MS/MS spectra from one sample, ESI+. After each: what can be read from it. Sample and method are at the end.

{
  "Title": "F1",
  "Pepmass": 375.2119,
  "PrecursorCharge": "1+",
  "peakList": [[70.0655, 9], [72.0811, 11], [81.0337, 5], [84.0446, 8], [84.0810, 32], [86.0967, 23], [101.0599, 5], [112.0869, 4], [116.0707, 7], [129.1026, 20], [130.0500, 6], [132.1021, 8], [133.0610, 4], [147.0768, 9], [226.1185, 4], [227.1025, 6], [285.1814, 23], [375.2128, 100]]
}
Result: Ranked ion formulas (unconfirmed): C17H31N2O7+ (93% of fragment height). Fragments with one fitting formula: 147.0768 C5H11N2O3+, 132.1021 C6H14NO2+, 130.0500 C5H8NO3+, 129.1026 C6H13N2O+, 116.0707 C5H10NO2+, 112.0869 C5H10N3+, 101.0599 C5H9O2+, 86.0967 C5H12N+, 84.0810 C5H10N+, 84.0446 C4H6NO+, 81.0337 C5H5O+, 72.0811 C4H10N+, 70.0655 C4H8N+. Possible markers: 86.0967 (leucine or isoleucine immonium), 84.0810 (lysine or pipecolate immonium), 84.0446 (glutamate or glutamine fragment). RT 25 s.

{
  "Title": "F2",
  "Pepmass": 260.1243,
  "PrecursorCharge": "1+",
  "peakList": [[72.0811, 4, "C4H10N+"], [84.0810, 6, "C5H10N+"], [86.0966, 3, "C5H12N+"], [87.0442, 3, "C4H7O2+"], [97.0285, 2, "C5H5O2+"], [126.0917, 4, "C7H12NO+"], [130.0867, 3, "C6H12NO2+"], [132.0771, 3, "C4H10N3O2+"], [144.1022, 8, "C7H14NO2+"], [146.0927, 16, "C5H12N3O2+"], [154.0864, 3, "C8H12NO2+"], [196.0975, 3], [200.1035, 10, "C8H14N3O3+ loss of C2H4O2"], [216.1234, 6], [242.1023, 3], [242.1134, 11, "C10H16N3O4+ loss of H2O"], [244.1182, 12], [260.1244, 100, "C10H18N3O5+ precursor"]]
}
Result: Ion formula probably C10H18N3O5+. Confidence 0.59. RT 18 s.

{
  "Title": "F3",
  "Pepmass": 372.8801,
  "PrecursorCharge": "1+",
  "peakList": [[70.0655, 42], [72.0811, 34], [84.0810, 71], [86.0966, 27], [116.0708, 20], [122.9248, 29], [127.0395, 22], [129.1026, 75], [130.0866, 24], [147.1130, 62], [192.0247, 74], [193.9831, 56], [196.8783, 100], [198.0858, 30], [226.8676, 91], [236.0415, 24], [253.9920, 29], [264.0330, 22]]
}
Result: Fragments with one fitting formula: 147.1130 C6H15N2O2+, 130.0866 C6H12NO2+, 129.1026 C6H13N2O+, 127.0395 C6H7O3+, 116.0708 C5H10NO2+, 86.0966 C5H12N+, 84.0810 C5H10N+, 72.0811 C4H10N+, 70.0655 C4H8N+. Possible markers: 86.0966 (leucine or isoleucine immonium), 84.0810 (lysine or pipecolate immonium), 70.0655 (proline immonium). RT 14 s.

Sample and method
Source: Homo sapiens
MS platform: Q Exactive
Study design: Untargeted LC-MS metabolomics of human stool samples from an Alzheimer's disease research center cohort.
Sample: material: stool
Dataset: U19 Stanford ADRC Samples
Accession: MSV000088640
